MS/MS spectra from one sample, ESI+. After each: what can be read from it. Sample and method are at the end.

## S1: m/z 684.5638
81.0702 ... 18 C6H9+
83.0859 ... 13 C6H11+
89.0600 ... 24
91.0755 ... 14 C4H11O2+
95.0856 ... 23 C7H11+
97.1015 ... 28 C7H13+
101.0961 ... 19 C6H13O+
107.0855 ... 20 C8H11+
109.1013 ... 21 C8H13+
111.1171 ... 14 C8H15+
113.1325 ... 29 C8H17+
117.0912 ... 65 C6H13O2+
121.1013 ... 13 C9H13+
125.0966 ... 18 C8H13O+
131.0706 ... 48 C6H11O3+
135.1172 ... 13 C10H15+
143.1066 ... 18 C8H15O2+
145.1226 ... 100 C8H17O2+
163.1333 ... 25 C8H19O3+
171.1745 ... 12 C11H23O+
217.1790 ... 18
229.2166 ... 13 C14H29O2+
Interpretation: Best ion formula, uncertain: C36H78NO10+. tR 11.7 min.
Structure candidates for C36H74O10 [M+NH4]+, most likely first: OCCCCOCCCCOCCCCOCCCCOCCCCOCCCCOCCCCOCCCCOCCCCO, p=0.11 | not listed, p=0.89

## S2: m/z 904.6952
81.0703 ... 2
87.0444 ... 3
89.0600 ... 4
93.0703 ... 2
95.0866 ... 2
97.1015 ... 6 C7H13+
99.0809 ... 2
101.0614 ... 2
101.0963 ... 10 C6H13O+
108.0890 ... 2
109.1014 ... 2
115.0756 ... 7 C6H11O2+
115.1120 ... 64 C7H15O+
117.0913 ... 40 C6H13O2+
159.1387 ... 2
161.1339 ... 2
173.1540 ... 100 C10H21O2+
175.1342 ... 8
179.1775 ... 2
231.1961 ... 7 C13H27O3+
257.1410 ... 2
447.3464 ... 3
Interpretation: Best ion formula, uncertain: C46H98NO15+. tR 11.6 min.
Structure candidates for C46H94O15 [M+NH4]+, most likely first: CCCCOCC(C)OCC(C)OCC(C)OCC(C)OCC(C)OCC(C)OCC(C)OCC(C)OCC(C)OCC(C)OCC(C)OCC(C)OCC(C)OCC(C)O, p=0.43 | CCCCOC(C)COC(C)COC(C)COC(C)COC(C)COC(C)COC(C)COC(C)COC(C)COC(C)COC(C)COC(C)COC(C)COC(C)CO, p=0.09 | not listed, p=0.48

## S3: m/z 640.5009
81.0701 ... 20 C6H9+
83.0859 ... 10 C6H11+
85.1014 ... 11 C6H13+
87.0442 ... 14 C4H7O2+
87.0807 ... 52 C5H11O+
89.0600 ... 26 C4H9O2+
91.0755 ... 14 C4H11O2+
93.0701 ... 9 C7H9+
95.0857 ... 18 C7H11+
101.0600 ... 14 C5H9O2+
107.0859 ... 9 C8H11+
109.1014 ... 17 C8H13+
119.0706 ... 49 C5H11O3+
119.0852 ... 12 C9H11+
121.1016 ... 12 C9H13+
133.0860 ... 15
135.1170 ... 10 C10H15+
147.1172 ... 10 C11H15+
159.1020 ... 21 C8H15O3+
161.1326 ... 10 C12H17+
173.1177 ... 100 C9H17O3+
191.1281 ... 11 C9H19O4+
Interpretation: C33H70NO10+; most likely C33H66O10 as [M+NH4]+. No structure assigned. This scan alone may not settle the call. tR 11.6 min.

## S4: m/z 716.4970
75.0444 ... 18 C3H7O2+
81.0702 ... 20 C6H9+
95.0857 ... 27 C7H11+
97.0651 ... 25 C6H9O+
107.0857 ... 52 C8H11+
109.1014 ... 27 C8H13+
121.1015 ... 22 C9H13+
123.0806 ... 21 C8H11O+
125.0600 ... 48 C7H9O2+
125.0964 ... 95 C8H13O+
127.0761 ... 18 C7H11O2+
133.1013 ... 18
149.0963 ... 39 C10H13O+
167.1070 ... 30 C10H15O2+
189.1273 ... 29 C13H17O+
261.1859 ... 22 C17H25O2+
279.1959 ... 31 C17H27O3+
301.2157 ... 18
319.2275 ... 30 C20H31O3+
443.3190 ... 24
461.3273 ... 100
631.4216 ... 40 C37H59O8+
Interpretation: The ion is C38H70NO11+. tR 11.8 min.

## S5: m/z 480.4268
81.0702 ... 8 C6H9+
83.0859 ... 7 C6H11+
85.1015 ... 43 C6H13+
87.0444 ... 5 C4H7O2+
89.0600 ... 100
93.0701 ... 5 C7H9+
95.0858 ... 10 C7H11+
97.1015 ... 7 C7H13+
99.1171 ... 5 C7H15+
107.0858 ... 6 C8H11+
109.1015 ... 8 C8H13+
111.1171 ... 4 C8H15+
121.1014 ... 6 C9H13+
123.1169 ... 5 C9H15+
133.0862 ... 66
135.1171 ... 6 C10H15+
151.0969 ... 7 C6H15O4+
161.1329 ... 4 C12H17+
177.1127 ... 13
195.1230 ... 5 C8H19O5+
239.1495 ... 38 C10H23O6+
463.4006 ... 25 C26H55O6+
Interpretation: Tentatively 2-[2-[2-[2-(2-hexadecoxyethoxy)ethoxy]ethoxy]ethoxy]ethanol, CCCCCCCCCCCCCCCCOCCOCCOCCOCCOCCO or a related isomer (C26H54O6, [M+NH4]+). tR 11.6 min.
Structure candidates for C26H54O6 [M+NH4]+, most likely first: 2-[2-[2-[2-(2-hexadecoxyethoxy)ethoxy]ethoxy]ethoxy]ethanol, CCCCCCCCCCCCCCCCOCCOCCOCCOCCOCCO, p=0.34 | not listed, p=0.66

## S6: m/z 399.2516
81.0702 ... 21 C6H9+
83.0858 ... 34 C6H11+
93.0701 ... 10 C7H9+
95.0857 ... 27 C7H11+
98.9844 ... 16 H4O4P+
101.0422 ... 19
101.0964 ... 38 C6H13O+
107.0857 ... 11 C8H11+
109.1015 ... 22 C8H13+
115.0579 ... 16
121.1013 ... 13 C9H13+
123.1172 ... 15 C9H15+
129.0735 ... 10
133.1015 ... 8
135.1171 ... 12 C10H15+
143.0108 ... 17 C2H8O5P+
149.1329 ... 11 C11H17+
157.1042 ... 9
199.0733 ... 100 C6H16O5P+
299.1624 ... 35 C12H28O6P+
367.2653 ... 15
381.2703 ... 14
Interpretation: Tentatively Tri(butoxyethyl)phosphate, CCCCOCCOP(=O)(OCCOCCCC)OCCOCCCC (C18H39O7P, [M+H]+). tR 11.6 min.
Structure candidates for C18H39O7P [M+H]+, most likely first: Tri(butoxyethyl)phosphate, CCCCOCCOP(=O)(OCCOCCCC)OCCOCCCC, p=0.61 | not listed, p=0.39

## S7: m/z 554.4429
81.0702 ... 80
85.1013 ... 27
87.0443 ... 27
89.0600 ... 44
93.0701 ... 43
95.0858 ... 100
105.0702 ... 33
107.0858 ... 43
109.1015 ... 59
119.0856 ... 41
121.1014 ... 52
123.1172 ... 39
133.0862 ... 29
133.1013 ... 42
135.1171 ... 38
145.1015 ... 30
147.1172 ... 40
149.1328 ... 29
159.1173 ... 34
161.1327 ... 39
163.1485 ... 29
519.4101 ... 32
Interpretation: Best ion formula, uncertain: C29H62NO8+. What was isolated is the M+2 isotope of that ion. tR 11.7 min.

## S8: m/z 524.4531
81.0702 ... 12 C6H9+
83.0859 ... 10 C6H11+
85.1015 ... 40 C6H13+
87.0444 ... 6 C4H7O2+
89.0599 ... 100
93.0701 ... 6 C7H9+
95.0857 ... 12 C7H11+
97.1015 ... 8 C7H13+
107.0858 ... 7 C8H11+
109.1015 ... 9 C8H13+
111.1171 ... 6 C8H15+
117.0914 ... 7 C6H13O2+
121.1013 ... 9 C9H13+
123.1169 ... 6 C9H15+
133.0862 ... 60
135.1170 ... 6 C10H15+
155.1072 ... 6 C9H15O2+
161.1324 ... 5 C12H17+
177.1128 ... 16
239.1491 ... 6 C10H23O6+
283.1755 ... 20 C12H27O7+
507.4268 ... 17 C28H59O7+
Interpretation: Tentatively CCCCCCCCCCCCCCCCOCCOCCOCCOCCOCCOCCO or a related isomer (C28H58O7, [M+NH4]+). Likely class: Organooxygen compounds. tR 11.6 min.
Structure candidates for C28H58O7 [M+NH4]+, most likely first: CCCCCCCCCCCCCCCCOCCOCCOCCOCCOCCOCCO, p=0.53 | not listed, p=0.47

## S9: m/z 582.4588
81.0701 ... 21 C6H9+
83.0858 ... 18 C6H11+
85.1014 ... 27 C6H13+
87.0807 ... 74 C5H11O+
89.0599 ... 20 C4H9O2+
91.0756 ... 16 C4H11O2+
95.0857 ... 29 C7H11+
97.1014 ... 16 C7H13+
101.0599 ... 19 C5H9O2+
107.0858 ... 20 C8H11+
109.1014 ... 17 C8H13+
113.1327 ... 21 C8H17+
117.0550 ... 17 C5H9O3+
117.0913 ... 43 C6H13O2+
119.0706 ... 69 C5H11O3+
119.0852 ... 15 C9H11+
121.1012 ... 12 C9H13+
123.1170 ... 13 C9H15+
133.1016 ... 13
145.0862 ... 21 C7H13O3+
169.1227 ... 14 C10H17O2+
173.1178 ... 100 C9H17O3+
Interpretation: C30H64NO9+; most likely C30H60O9 as [M+NH4]+. No structure assigned. This scan alone may not settle the call. tR 11.6 min.
Structure candidates for C30H60O9 [M+NH4]+, most likely first: CCCCCCCCCCCCCCCC(=O)OCCOCCOCCOCCOCCOCCOCCO, p=0.42 | not listed, p=0.58

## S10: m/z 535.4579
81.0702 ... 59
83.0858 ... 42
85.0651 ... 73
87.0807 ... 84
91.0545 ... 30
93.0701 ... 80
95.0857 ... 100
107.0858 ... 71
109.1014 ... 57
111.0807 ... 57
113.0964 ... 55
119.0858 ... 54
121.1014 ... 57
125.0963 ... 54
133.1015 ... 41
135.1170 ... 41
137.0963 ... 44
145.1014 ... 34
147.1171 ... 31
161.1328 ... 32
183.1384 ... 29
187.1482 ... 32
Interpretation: Formula candidates: C30H63O7+ (100% of fragment height). Top candidate: [M+H]+ of C30H62O7. Under C30H63O7+: fragments: 187.1482 C14H19+, 183.1384 C11H19O2+, 161.1328 C12H17+, 147.1171 C11H15+, 145.1014 C11H13+, 137.0963 C9H13O+, 135.1170 C10H15+, 125.0963 C8H13O+, 121.1014 C9H13+, 119.0858 C9H11+, 113.0964 C7H13O+, 111.0807 C7H11O+, 109.1014 C8H13+, 107.0858 C8H11+, 95.0857 C7H11+, 93.0701 C7H9+, 91.0545 C7H7+, 87.0807 C5H11O+, 85.0651 C5H9O+, 83.0858 C6H11+, 81.0702 C6H9+. tR 11.8 min.

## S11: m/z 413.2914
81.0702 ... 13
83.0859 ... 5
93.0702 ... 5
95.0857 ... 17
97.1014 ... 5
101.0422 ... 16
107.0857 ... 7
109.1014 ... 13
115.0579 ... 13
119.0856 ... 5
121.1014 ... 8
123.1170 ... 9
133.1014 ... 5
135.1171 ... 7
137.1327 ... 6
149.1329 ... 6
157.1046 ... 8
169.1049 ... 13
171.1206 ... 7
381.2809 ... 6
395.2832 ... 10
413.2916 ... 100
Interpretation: Low-mass fragments fit 149.1329 C11H17+, 137.1327 C10H17+, 135.1171 C10H15+, 123.1170 C9H15+, 121.1014 C9H13+, 119.0856 C9H11+, 109.1014 C8H13+, 107.0857 C8H11+, 97.1014 C7H13+, 95.0857 C7H11+, 93.0702 C7H9+, 83.0859 C6H11+, 81.0702 C6H9+. tR 11.7 min.

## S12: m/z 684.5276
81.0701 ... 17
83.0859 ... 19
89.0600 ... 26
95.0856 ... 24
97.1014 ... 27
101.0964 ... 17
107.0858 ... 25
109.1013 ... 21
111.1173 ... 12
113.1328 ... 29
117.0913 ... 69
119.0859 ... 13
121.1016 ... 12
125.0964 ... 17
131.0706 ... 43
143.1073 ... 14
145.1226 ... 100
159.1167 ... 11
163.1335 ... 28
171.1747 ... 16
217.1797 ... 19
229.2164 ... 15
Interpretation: Low-mass fragments fit 171.1747 C11H23O+, 163.1335 C8H19O3+, 159.1167 C12H15+, 145.1226 C8H17O2+, 143.1073 C8H15O2+, 131.0706 C6H11O3+, 125.0964 C8H13O+, 121.1016 C9H13+, 119.0859 C9H11+, 117.0913 C6H13O2+, 113.1328 C8H17+, 111.1173 C8H15+, 109.1013 C8H13+, 107.0858 C8H11+, 101.0964 C6H13O+, 97.1014 C7H13+, 95.0856 C7H11+, 89.0600 C4H9O2+, 83.0859 C6H11+, 81.0701 C6H9+. Commonly read as 89.0600 (polyethylene glycol unit), though other structures fit. tR 11.7 min.

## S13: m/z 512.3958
81.0702 ... 72 C6H9+
83.0859 ... 34 C6H11+
85.0648 ... 35 C5H9O+
89.0599 ... 52
95.0858 ... 100 C7H11+
97.1013 ... 33 C7H13+
107.0857 ... 62 C8H11+
109.1016 ... 80 C8H13+
117.0549 ... 34 C5H9O3+
119.0858 ... 36 C9H11+
121.1013 ... 54 C9H13+
123.1171 ... 43 C9H15+
133.0866 ... 34
133.1016 ... 43
135.1171 ... 55 C10H15+
147.1170 ... 39 C11H15+
149.1331 ... 43 C11H17+
161.1330 ... 35 C12H17+
163.1483 ... 38 C12H19+
261.1858 ... 89 C17H25O2+
289.2171 ... 38
463.3391 ... 35
Interpretation: Best ion formula, uncertain: C29H54NO6+. Another ion of the same compound would help confirm this. tR 11.7 min.

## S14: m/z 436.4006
81.0702 ... 4 C6H9+
83.0859 ... 6 C6H11+
85.1015 ... 54 C6H13+
87.0444 ... 5 C4H7O2+
89.0600 ... 100
95.0857 ... 8 C7H11+
97.1015 ... 8 C7H13+
99.1171 ... 7 C7H15+
107.0705 ... 7 C4H11O3+
107.0859 ... 4
109.1012 ... 6 C8H13+
111.1171 ... 6 C8H15+
113.1328 ... 4 C8H17+
117.0549 ... 14 C5H9O3+
121.1014 ... 4
123.1170 ... 4
133.0862 ... 54
135.1171 ... 4
151.0968 ... 9 C6H15O4+
177.1126 ... 12
195.1231 ... 64 C8H19O5+
419.3739 ... 43 C24H51O5+
Interpretation: Likely 2-[2-[2-(2-hexadecoxyethoxy)ethoxy]ethoxy]ethanol, CCCCCCCCCCCCCCCCOCCOCCOCCOCCO or a close isomer (C24H50O5, [M+NH4]+). Likely class: Organooxygen compounds. tR 11.6 min.
Structure candidates for C24H50O5 [M+NH4]+, most likely first: 2-[2-[2-(2-hexadecoxyethoxy)ethoxy]ethoxy]ethanol, CCCCCCCCCCCCCCCCOCCOCCOCCOCCO, p=0.71 | not listed, p=0.29

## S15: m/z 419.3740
81.0702 ... 40 C6H9+
83.0860 ... 18 C6H11+
85.1015 ... 37 C6H13+
87.0807 ... 18 C5H11O+
89.0600 ... 100
93.0702 ... 24 C7H9+
95.0857 ... 47 C7H11+
97.1015 ... 18 C7H13+
105.0702 ... 16 C8H9+
107.0857 ... 32 C8H11+
109.1015 ... 40 C8H13+
119.0860 ... 16 C9H11+
121.1015 ... 29 C9H13+
123.1171 ... 24 C9H15+
133.0863 ... 41
133.1013 ... 19
135.1171 ... 31 C10H15+
137.1326 ... 13 C10H17+
147.1171 ... 16 C11H15+
149.1330 ... 19 C11H17+
161.1329 ... 15 C12H17+
195.1231 ... 25 C8H19O5+
Interpretation: Best ion formula, uncertain: C24H51O5+. Another ion of the same compound would help confirm this. tR 11.7 min.

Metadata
Source given for the study: environmental samples
Acquired on: Q Exactive
Study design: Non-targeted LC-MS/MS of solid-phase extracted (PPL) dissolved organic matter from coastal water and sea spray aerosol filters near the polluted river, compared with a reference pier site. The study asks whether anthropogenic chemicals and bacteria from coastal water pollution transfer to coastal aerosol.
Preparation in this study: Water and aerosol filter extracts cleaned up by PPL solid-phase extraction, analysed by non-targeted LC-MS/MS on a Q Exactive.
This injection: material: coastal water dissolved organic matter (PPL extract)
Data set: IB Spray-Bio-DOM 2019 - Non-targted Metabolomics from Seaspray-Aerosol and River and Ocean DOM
